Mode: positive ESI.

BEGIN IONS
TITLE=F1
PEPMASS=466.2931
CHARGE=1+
79.054 4
81.070 17 C6H9+
83.086 7 C6H11+
91.054 3
93.070 5 C7H9+
95.086 16 C7H11+
97.101 4 C7H13+
105.070 3
107.086 3
109.101 9 C8H13+
113.000 17 CH6O4P+
119.085 4
121.101 4 C9H13+
123.117 4 C9H15+
133.101 4
135.117 3
147.117 2
161.132 2
169.026 26 C4H10O5P+
187.037 3
245.226 2
263.236 4 C18H31O+
337.274 100 C21H37O3+
END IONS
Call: [M+NH4]+ of C22H41O7P; a weak lead is CCCCCC=CCC=CCCCCCCCC(=O)OCC(O)COP(=O)(O)OC or something close to it. Confidence 0.52. RT = 5.2 min.
Structure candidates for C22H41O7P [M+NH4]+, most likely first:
  CCCCCC=CCC=CCCCCCCCC(=O)OCC(O)COP(=O)(O)OC, p=0.52
  CCCCCC=CCC=CCCCCCCCC(=O)OC(CO)COP(=O)(O)OC (in silico), p=0.04
  none of these, p=0.44

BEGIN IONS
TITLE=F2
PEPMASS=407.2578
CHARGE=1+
81.070 33 C6H9+
83.086 47 C6H11+
91.054 27 C7H7+
93.070 59 C7H9+
95.049 100 C6H7O+
95.086 53 C7H11+
97.065 74 C6H9O+
105.070 68 C8H9+
107.086 67 C8H11+
113.096 40 C7H13O+
119.086 39 C9H11+
121.065 26 C8H9O+
131.086 29 C10H11+
133.101 36 C10H13+
139.112 52 C9H15O+
143.086 46 C11H11+
145.101 53 C11H13+
157.101 74 C12H13+
161.096 26 C11H13O+
169.101 38 C13H13+
171.117 42 C13H15+
183.117 28 C14H15+
209.133 29 C16H17+
211.148 36 C16H19+
221.133 28 C17H17+
239.143 24 C17H19O+
298.193 66 C20H26O2+•
407.258 43 C27H35O3+ precursor
END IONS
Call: Ion formula probably C27H35O3+. Confidence 0.81. RT = 5.2 min

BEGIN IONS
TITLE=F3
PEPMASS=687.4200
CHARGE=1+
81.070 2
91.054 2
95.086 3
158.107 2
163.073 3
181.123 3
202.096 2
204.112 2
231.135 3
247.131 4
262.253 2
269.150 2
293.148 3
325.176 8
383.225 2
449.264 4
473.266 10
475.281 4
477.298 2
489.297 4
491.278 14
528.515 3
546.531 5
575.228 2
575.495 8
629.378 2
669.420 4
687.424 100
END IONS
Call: Small ions: 95.086 C7H11+, 91.054 C7H7+, 81.070 C6H9+. Often a marker: 91.054 (benzyl or tropylium); isomers are possible. RT = 5.2 min

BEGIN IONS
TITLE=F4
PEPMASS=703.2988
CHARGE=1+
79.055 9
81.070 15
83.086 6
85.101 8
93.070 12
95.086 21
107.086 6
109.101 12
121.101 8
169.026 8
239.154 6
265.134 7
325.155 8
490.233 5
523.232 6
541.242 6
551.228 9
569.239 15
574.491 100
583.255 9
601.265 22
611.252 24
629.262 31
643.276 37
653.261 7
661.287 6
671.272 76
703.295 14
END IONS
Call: Mass differences fit CH4O to 671.272, C2H4O2 to 643.276. Small ions: 121.101 C9H13+, 109.101 C8H13+, 107.086 C8H11+, 95.086 C7H11+, 93.070 C7H9+, 85.101 C6H13+, 83.086 C6H11+, 81.070 C6H9+, 79.055 C6H7+. RT = 5.2 min

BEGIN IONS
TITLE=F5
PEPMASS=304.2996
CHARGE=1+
91.054 44 C7H7+
212.237 28 C14H30N+
304.300 100 C21H38N+ precursor
END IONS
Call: Benzododecinium, CCCCCCCCCCCC[N+](C)(C)Cc1ccccc1 or a close isomer (C21H38N, [M]+). Confidence 0.97. RT = 5.2 min.
Structure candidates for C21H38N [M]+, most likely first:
  Benzododecinium, CCCCCCCCCCCC[N+](C)(C)Cc1ccccc1, p=0.97
  none of these, p=0.03

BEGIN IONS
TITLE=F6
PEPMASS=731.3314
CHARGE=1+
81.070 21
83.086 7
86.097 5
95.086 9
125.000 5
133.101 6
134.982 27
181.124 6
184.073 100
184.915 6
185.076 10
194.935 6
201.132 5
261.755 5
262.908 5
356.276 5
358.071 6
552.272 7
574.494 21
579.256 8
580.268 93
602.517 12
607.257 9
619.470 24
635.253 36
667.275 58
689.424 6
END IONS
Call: Small ions: 133.101 C10H13+, 95.086 C7H11+, 86.097 C5H12N+, 83.086 C6H11+, 81.070 C6H9+. RT = 5.3 min

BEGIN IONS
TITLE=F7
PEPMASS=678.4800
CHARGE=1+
81.070 2
85.101 22 C6H13+
87.044 20 C4H7O2+
89.060 100 C4H9O2+
93.070 2
95.086 3
107.086 3
119.086 4 C9H11+
121.065 17 C8H9O+
131.070 9 C6H11O3+
133.086 62 C6H13O3+
135.080 3
147.080 12 C10H11O+
149.096 4
163.112 3
165.092 12 C10H13O2+
177.112 16 C8H17O4+
177.127 2
181.123 2
184.073 4
191.107 3
193.123 3
209.117 3
247.206 23 C17H27O+
291.232 33 C19H31O2+
335.257 4 C21H35O3+
537.488 3
661.457 4
END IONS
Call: [M+NH4]+ of C35H64O11; a weak lead is CCCCCCCCCc1ccc(OCCOCCOCCOCCOCCOCCOCCOCCOCCOCCO)cc1 or something close to it. Confidence 0.52. RT = 5.3 min.
Structure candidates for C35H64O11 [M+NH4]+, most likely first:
  CCCCCCCCCc1ccc(OCCOCCOCCOCCOCCOCCOCCOCCOCCOCCO)cc1, p=0.18
  CCCCCCC(C)(C)c1ccc(OCCOCCOCCOCCOCCOCCOCCOCCOCCOCCO)cc1, p=0.14
  CC(C)CC(C)CC(C)c1ccc(OCCOCCOCCOCCOCCOCCOCCOCCOCCOCCO)cc1, p=0.06
  none of these, p=0.62

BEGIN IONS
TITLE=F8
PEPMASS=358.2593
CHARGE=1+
81.070 4
84.045 5
100.039 6
102.055 18
111.044 8 C6H7O2+
121.101 3
135.117 4 C10H15+
137.060 55 C8H9O2+
137.133 3
147.117 4
149.096 3
154.050 5 C7H8NO3+
158.118 13 C8H16NO2+
161.097 4 C11H13O+
172.061 29 C7H10NO4+
175.112 4
203.179 6
213.164 2
218.139 4 C10H20NO4+
221.190 3
228.123 11 C11H18NO4+
231.174 11 C16H23O+
246.134 3
249.185 11 C16H25O2+
277.180 100 C17H25O3+
284.185 5 C15H26NO4+
295.190 34 C17H27O4+
309.206 6 C18H29O4+
END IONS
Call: Ion formula probably C19H36NO5+. Confidence 0.62. RT = 5.3 min

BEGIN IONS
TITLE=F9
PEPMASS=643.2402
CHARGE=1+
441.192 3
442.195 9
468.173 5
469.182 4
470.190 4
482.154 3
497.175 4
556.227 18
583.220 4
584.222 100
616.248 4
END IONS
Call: Ion formula probably C34H35N4O9+. A better scan would help confirm this. RT = 5.4 min

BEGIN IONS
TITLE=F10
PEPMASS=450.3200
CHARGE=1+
81.070 3
173.133 100 C13H17+
185.133 4
255.210 21 C19H27+
327.232 15
331.181 5
338.280 4
373.191 13
405.218 20
407.221 15
418.214 5
422.245 33
432.226 18
END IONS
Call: Ion formula probably C26H44NO5+. A better scan would help confirm this. Confidence 0.70. RT = 5.4 min.
Structure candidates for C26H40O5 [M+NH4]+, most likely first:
  CC(C)c1ccc2c(c1)CCC1C(C)(C(=O)OCCOCCOCCO)CCCC21C, p=0.46
  none of these, p=0.54

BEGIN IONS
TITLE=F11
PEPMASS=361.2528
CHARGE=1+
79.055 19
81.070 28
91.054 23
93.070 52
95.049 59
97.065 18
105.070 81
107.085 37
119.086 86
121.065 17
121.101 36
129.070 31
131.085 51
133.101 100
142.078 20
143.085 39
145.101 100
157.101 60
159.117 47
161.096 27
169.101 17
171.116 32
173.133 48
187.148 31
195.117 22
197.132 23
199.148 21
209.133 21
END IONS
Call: Ranked ion formulas (unconfirmed): C26H33O+, score 0.90. If C26H33O+: peaks explained: 209.133 C16H17+, 199.148 C15H19+, 197.132 C15H17+, 195.117 C15H15+, 187.148 C14H19+, 173.133 C13H17+, 171.116 C13H15+, 169.101 C13H13+, 161.096 C11H13O+, 159.117 C12H15+, 157.101 C12H13+, 145.101 C11H13+, 143.085 C11H11+, 133.101 C10H13+, 131.085 C10H11+, 129.070 C10H9+, 121.101 C9H13+, 121.065 C8H9O+, 119.086 C9H11+, 107.085 C8H11+, 105.070 C8H9+, 97.065 C6H9O+, 95.049 C6H7O+, 93.070 C7H9+, 91.054 C7H7+, 81.070 C6H9+, 79.055 C6H7+. RT = 5.4 min

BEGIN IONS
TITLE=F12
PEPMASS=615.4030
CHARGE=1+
83.086 73 C6H11+
93.070 34 C7H9+
95.049 33 C6H7O+
95.085 39 C7H11+
97.065 44 C6H9O+
105.070 51 C8H9+
107.086 71 C8H11+
109.101 28 C8H13+
119.086 59 C9H11+
121.101 58 C9H13+
123.080 41 C8H11O+
125.060 30 C7H9O2+
125.096 26 C8H13O+
131.086 30 C10H11+
133.101 44 C10H13+
139.112 32 C9H15O+
143.086 28 C11H11+
145.101 63 C11H13+
151.076 27 C9H11O2+
157.101 56 C12H13+
163.112 49 C11H15O+
169.102 27 C13H13+
171.117 30 C13H15+
181.122 100 C11H17O2+
183.117 29 C14H15+
209.133 41 C16H17+
221.154 37 C14H21O2+
615.403 44 C40H55O5+ precursor
END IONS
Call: Ion formula probably C40H55O5+. Another ion of the same compound would help confirm this. Confidence 0.83. RT = 5.5 min

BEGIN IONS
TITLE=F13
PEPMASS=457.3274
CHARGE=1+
95.086 9 C7H11+
121.101 3
123.081 4
150.128 7 C10H16N+
162.128 11 C11H16N+
163.112 13 C11H15O+
180.138 3
181.122 73 C11H17O2+
190.123 6 C12H16NO+
208.133 100 C12H18NO2+
226.144 98 C12H20NO3+
268.154 25 C14H22NO4+
END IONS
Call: Ion formula probably C24H45N2O6+. Confidence 0.62. RT = 5.5 min

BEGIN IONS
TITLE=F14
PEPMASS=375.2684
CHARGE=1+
79.054 24 C6H7+
81.070 48 C6H9+
91.054 29 C7H7+
93.070 88 C7H9+
95.049 38 C6H7O+
95.086 52 C7H11+
105.070 91 C8H9+
107.086 54 C8H11+
109.101 33 C8H13+
117.070 16 C9H9+
119.086 100 C9H11+
121.065 21 C8H9O+
121.101 97 C9H13+
131.086 54 C10H11+
133.101 57 C10H13+
135.117 19 C10H15+
143.086 38 C11H11+
145.101 86 C11H13+
147.117 29 C11H15+
157.101 59 C12H13+
159.117 46 C12H15+
161.096 21 C11H13O+
169.101 21 C13H13+
171.117 23 C13H15+
173.133 27 C13H17+
183.117 16 C14H15+
187.148 17 C14H19+
197.133 16 C15H17+
END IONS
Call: Ion formula probably C27H35O+. Confidence 0.74. RT = 5.5 min.
Structure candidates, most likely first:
  3-hydroxy-10'-apo-alpha-carotenal, CC(C=CC=O)=CC=CC=C(C)C=CC=C(C)C=CC1C(C)=CC(O)CC1(C)C as [M+H-H2O]+, p=0.13
  CC(C=CC=O)=CC=CC=C(C)C=CC=C(C)C=CC1C(C)=CC=CC1(C)C as [M+H]+ (in silico), p=0.09
  none of these, p=0.78

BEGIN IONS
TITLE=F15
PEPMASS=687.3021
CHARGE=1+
81.070 13 C6H9+
95.086 11 C7H11+
448.190 18
468.250 12 C26H34N3O5+
480.213 36 C26H30N3O6+
496.248 11 C32H34NO4+
498.265 28 C32H36NO4+
508.211 17
534.229 11 C34H32NO5+
539.265 12
540.271 7 C29H38N3O7+
546.520 6
553.241 12
563.228 14 C32H35O9+
567.261 19
575.501 22
582.277 37
584.263 17
585.269 11
594.247 27
609.266 16 C32H39N3O9+•
612.255 36
613.266 11 C34H37N4O7+
627.279 46
637.264 24 C36H37N4O7+
655.276 58 C36H39N4O8+
669.286 20
687.304 100 C37H43N4O9+ precursor
END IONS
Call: Ion formula probably C37H43N4O9+. Confidence 0.56. RT = 5.5 min

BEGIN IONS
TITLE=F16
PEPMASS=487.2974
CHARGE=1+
263.047 45 C13H12O4P+
319.109 54 C17H20O4P+
375.172 100 C21H28O4P+
431.235 17 C25H36O4P+
END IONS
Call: Tentatively CC(C)(C)c1cc2c(c(C(C)(C)C)c1)OP(=O)(O)Oc1c(cc(C(C)(C)C)cc1C(C)(C)C)C2 (C29H43O4P, [M+H]+). Class: Organic phosphoric acids and derivatives. Confidence 0.54. RT = 5.6 min.
Structure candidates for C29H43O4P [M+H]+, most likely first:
  CC(C)(C)c1cc2c(c(C(C)(C)C)c1)OP(=O)(O)Oc1c(cc(C(C)(C)C)cc1C(C)(C)C)C2, p=0.54
  CC(C)(C)c1ccc2c(C(C)(C)C)c1Cc1c(C(C)(C)C)ccc(c1C(C)(C)C)OP(=O)(O)O2, p=0.04
  COP1(=O)Oc2c(cc(C(C)(C)C)cc2C(C)(C)C)-c2cc(C(C)(C)C)cc(C(C)(C)C)c2O1, p=0.04
  CC(C)(C)c1cc2c(c(C(C)(C)C)c1)Cc1c(cc(C(C)(C)C)cc1C(C)(C)C)OP(=O)(O)O2, p=0.04
  none of these, p=0.34

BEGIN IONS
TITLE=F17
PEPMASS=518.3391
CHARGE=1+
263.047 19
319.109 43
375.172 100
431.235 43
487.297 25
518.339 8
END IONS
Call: Mass differences fit CH5N to 487.297. Ranked ion formulas (unconfirmed): C30H49NO4P+, score 0.24. RT = 5.6 min

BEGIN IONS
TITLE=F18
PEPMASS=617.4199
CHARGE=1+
81.070 26 C6H9+
83.086 85 C6H11+
93.070 39 C7H9+
95.086 38 C7H11+
97.065 35 C6H9O+
105.070 46 C8H9+
107.086 85 C8H11+
119.086 54 C9H11+
121.101 44 C9H13+
123.080 30 C8H11O+
125.096 25 C8H13O+
131.086 38 C10H11+
133.101 44 C10H13+
139.112 25 C9H15O+
143.085 29 C11H11+
145.101 64 C11H13+
147.081 28 C10H11O+
157.101 53 C12H13+
159.117 32 C12H15+
163.112 36 C11H15O+
165.091 65 C10H13O2+
171.117 40 C13H15+
181.122 54 C11H17O2+
197.133 33 C15H17+
203.143 36 C14H19O+
209.133 25 C16H17+
211.148 25 C16H19+
221.154 100 C14H21O2+
END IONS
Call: Ion formula probably C40H57O5+. Class: Prenol lipids. Confidence 0.88. RT = 5.6 min

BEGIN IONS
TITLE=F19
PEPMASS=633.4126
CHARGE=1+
93.070 45 C7H9+
95.049 98 C6H7O+
95.086 30 C7H11+
105.070 30 C8H9+
107.086 35 C8H11+
119.086 26 C9H11+
121.101 62 C9H13+
123.080 53 C8H11O+
133.101 35 C10H13+
145.101 24 C11H13+
147.081 25 C10H11O+
149.096 34 C10H13O+
151.075 100 C9H11O2+
157.102 22 C12H13+
161.096 22 C11H13O+
163.112 34 C11H15O+
165.091 36 C10H13O2+
175.112 32 C12H15O+
181.122 24 C11H17O2+
189.127 39 C13H17O+
190.135 62 C13H18O+•
203.143 25 C14H19O+
207.138 50 C13H19O2+
208.146 58 C13H20O2+•
221.154 77 C14H21O2+
303.195 25 C19H27O3+
329.211 32 C21H29O3+
633.416 29 C40H57O6+ precursor
END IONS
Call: Ion formula probably C40H57O6+. A better scan would help confirm this. Confidence 0.88. RT = 5.6 min

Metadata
Species: Cucumis melo (melon)
MS platform: Q Exactive
Sample: material: leaves; treatment: untreated control; time: 5 days
Dataset: bacterized leaves
